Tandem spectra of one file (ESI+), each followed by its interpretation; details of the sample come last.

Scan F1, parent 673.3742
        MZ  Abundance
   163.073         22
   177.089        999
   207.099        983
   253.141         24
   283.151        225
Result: Candidate ion formulas, none certain: C32H58NaO13+ 0.23. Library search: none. RT 7.4 min.

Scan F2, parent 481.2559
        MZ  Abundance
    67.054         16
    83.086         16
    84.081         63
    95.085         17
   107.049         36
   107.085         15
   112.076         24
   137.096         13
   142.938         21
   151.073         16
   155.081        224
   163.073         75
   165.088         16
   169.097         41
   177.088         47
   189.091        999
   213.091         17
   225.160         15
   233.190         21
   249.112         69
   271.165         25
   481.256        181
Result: Low-mass fragments fit 84.081 C5H10N+. No formula scored well. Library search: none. RT 9.3 min.

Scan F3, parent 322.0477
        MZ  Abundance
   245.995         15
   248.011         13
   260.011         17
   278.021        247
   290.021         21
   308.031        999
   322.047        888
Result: Candidate ion formulas, none certain: C15H13ClNO5+ 0.23. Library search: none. RT 10.0 min.

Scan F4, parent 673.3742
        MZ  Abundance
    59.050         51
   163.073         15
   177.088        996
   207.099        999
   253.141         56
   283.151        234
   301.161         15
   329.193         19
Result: Low-mass fragments fit 59.050 C3H7O+. Candidate ion formulas, none certain: C32H58NaO13+ 0.25. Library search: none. RT 8.2 min.

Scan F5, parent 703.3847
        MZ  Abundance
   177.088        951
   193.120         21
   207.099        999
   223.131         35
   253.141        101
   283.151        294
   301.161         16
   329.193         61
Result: Candidate ion formulas, none certain: C33H60NaO14+ 0.27. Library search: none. RT 7.7 min.

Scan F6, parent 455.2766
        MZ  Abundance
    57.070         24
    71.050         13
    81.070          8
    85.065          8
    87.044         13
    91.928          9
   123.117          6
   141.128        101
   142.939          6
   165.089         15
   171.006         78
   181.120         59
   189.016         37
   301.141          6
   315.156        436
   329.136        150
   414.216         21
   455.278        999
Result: Ion C26H40NaO5+, likely [M+Na]+ of C26H40O5; structure open. RT 10.6 min.
Peaks: 455.278: C26H40NaO5+ (precursor) | 329.136: C17H22NaO5+ | 315.156: C17H24NaO4+ | 189.016: C8H6NaO4+ | 181.120: C9H18NaO2+ | 141.128: C9H17O+ | 57.070: C4H9+

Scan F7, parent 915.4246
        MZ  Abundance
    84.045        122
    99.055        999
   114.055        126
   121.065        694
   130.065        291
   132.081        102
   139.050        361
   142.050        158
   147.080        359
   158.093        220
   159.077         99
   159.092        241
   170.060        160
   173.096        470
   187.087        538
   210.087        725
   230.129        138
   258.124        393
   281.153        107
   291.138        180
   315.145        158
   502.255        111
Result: Ion C46H59N8O12+, likely [M+H]+ of C46H58N8O12; structure open. RT 6.8 min.
Peaks: 281.153: C19H21O2+ | 258.124: C14H16N3O2+ | 230.129: C13H16N3O+ | 210.087: C9H12N3O3+ | 187.087: C11H11N2O+ | 173.096: C12H13O+ | 170.060: C11H8NO+ | 159.092: C10H11N2+ | 159.077: C6H11N2O3+ | 158.093: C6H12N3O2+ | 147.080: C10H11O+ | 142.050: C6H8NO3+ | 139.050: C6H7N2O2+ | 132.081: C9H10N+ | 130.065: C9H8N+ | 121.065: C8H9O+ | 114.055: C5H8NO2+ | 99.055: C4H7N2O+ | 84.045: C4H6NO+

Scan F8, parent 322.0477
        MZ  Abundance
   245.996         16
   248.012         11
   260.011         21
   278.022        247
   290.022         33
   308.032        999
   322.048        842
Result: Candidate ion formulas, none certain: C14H13NO6P+ 0.11; C15H13ClNO5+ 0.09. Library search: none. RT 10.3 min.

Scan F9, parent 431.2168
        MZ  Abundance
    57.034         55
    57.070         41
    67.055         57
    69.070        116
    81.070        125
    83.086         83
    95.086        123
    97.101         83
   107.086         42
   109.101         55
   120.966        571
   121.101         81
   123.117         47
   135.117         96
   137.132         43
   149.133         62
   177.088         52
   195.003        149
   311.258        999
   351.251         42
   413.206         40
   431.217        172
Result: Composition C19H37NaO7P+; not identified further. RT 9.1 min.

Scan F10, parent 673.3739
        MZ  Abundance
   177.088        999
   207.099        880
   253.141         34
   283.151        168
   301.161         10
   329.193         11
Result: Candidate ion formulas, none certain: C32H58NaO13+ 0.21. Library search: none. RT 8.1 min.

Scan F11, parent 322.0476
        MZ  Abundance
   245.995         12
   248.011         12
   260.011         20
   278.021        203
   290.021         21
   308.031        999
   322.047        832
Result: Candidate ion formulas, none certain: C15H13ClNO5+ 0.23. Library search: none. RT 9.7 min.

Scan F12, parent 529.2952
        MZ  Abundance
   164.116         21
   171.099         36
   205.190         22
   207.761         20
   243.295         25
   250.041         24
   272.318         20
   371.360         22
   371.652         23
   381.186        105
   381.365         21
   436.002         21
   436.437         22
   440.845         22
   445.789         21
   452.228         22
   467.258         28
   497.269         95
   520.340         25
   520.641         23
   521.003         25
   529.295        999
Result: Losses from the precursor: CH4O to 497.269, C12H20O10 to 205.190. No formula scored well. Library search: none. RT 7.0 min.

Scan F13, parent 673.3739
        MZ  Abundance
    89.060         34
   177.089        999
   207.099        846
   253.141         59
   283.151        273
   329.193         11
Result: Candidate ion formulas, none certain: C32H58NaO13+ 0.23. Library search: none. RT 7.5 min.

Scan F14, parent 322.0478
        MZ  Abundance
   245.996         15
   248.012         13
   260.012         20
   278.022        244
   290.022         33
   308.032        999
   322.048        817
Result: Candidate ion formulas, none certain: C14H13NO6P+ 0.09; C15H13ClNO5+ 0.08. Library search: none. RT 10.5 min.

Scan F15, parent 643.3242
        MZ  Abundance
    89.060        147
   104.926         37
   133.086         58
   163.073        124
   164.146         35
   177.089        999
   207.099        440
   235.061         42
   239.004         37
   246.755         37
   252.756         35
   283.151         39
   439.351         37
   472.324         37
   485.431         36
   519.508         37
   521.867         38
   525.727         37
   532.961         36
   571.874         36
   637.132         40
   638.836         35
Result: Low-mass fragments fit 133.086 C6H13O3+, 89.060 C4H9O2+. No formula scored well. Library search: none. RT 10.6 min.

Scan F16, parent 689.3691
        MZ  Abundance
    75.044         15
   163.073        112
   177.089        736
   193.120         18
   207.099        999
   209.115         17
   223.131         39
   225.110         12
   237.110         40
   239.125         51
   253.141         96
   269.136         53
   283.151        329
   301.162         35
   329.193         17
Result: Candidate ion formulas, none certain: C39H54NaO9+ 0.10. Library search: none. RT 7.4 min.

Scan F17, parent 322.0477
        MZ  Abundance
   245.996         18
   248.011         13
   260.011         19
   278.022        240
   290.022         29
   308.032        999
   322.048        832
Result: Candidate ion formulas, none certain: C14H13NO6P+ 0.15; C15H13ClNO5+ 0.09. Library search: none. RT 10.2 min.

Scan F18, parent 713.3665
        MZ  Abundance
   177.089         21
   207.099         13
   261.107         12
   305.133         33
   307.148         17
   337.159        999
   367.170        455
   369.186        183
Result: Candidate ion formulas, none certain: C41H54NaO9+ 0.24. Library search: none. RT 7.7 min.

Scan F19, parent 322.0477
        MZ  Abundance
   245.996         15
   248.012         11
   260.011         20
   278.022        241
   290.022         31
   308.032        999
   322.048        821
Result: Candidate ion formulas, none certain: C14H13NO6P+ 0.09; C15H13ClNO5+ 0.09. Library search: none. RT 10.4 min.

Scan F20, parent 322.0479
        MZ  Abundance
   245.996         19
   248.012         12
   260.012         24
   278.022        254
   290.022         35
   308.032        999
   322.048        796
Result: No formula scored well. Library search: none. RT 10.7 min.

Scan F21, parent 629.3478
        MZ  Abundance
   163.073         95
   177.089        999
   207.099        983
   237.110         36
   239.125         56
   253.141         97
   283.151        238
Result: Candidate ion formulas, none certain: C30H54NaO12+ 0.22. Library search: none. RT 7.5 min.

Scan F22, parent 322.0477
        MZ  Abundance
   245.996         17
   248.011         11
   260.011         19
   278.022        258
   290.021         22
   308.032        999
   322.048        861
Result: Candidate ion formulas, none certain: C14H13NO6P+ 0.11; C15H13ClNO5+ 0.09. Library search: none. RT 10.1 min.

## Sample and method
Species: Methylobacter tundripaludum
Acquired on: Q-Exactive
Preparation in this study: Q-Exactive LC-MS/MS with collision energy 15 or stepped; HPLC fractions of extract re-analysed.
This injection: genotype: knockout
Dataset: Methylobacter Natural Product Discovery
